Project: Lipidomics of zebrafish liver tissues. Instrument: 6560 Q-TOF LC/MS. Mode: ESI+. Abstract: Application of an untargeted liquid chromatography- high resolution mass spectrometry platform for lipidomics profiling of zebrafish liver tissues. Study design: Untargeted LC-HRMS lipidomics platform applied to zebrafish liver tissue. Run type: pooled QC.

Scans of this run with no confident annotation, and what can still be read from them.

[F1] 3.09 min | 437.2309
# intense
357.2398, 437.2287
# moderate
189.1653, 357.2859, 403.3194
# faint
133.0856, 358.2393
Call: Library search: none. Tentative formulas, best first: C22H33N2O7+ (57% of fragment height).

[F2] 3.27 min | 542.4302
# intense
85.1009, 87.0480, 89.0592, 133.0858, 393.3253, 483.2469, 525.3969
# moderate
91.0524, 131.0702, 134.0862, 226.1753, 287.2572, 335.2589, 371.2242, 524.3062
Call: Fragments: 525.3969 C27H57O9+, 133.0858 C6H13O3+, 89.0592 C4H9O2+, 85.1009 C6H13+. Best ion formula, uncertain: C27H60NO9+. Estimated probability 0.67.

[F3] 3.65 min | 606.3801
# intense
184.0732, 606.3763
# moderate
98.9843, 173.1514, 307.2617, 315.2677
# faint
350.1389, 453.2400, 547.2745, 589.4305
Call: Best ion formula, uncertain: C30H57NO9P+. Estimated probability 0.74.
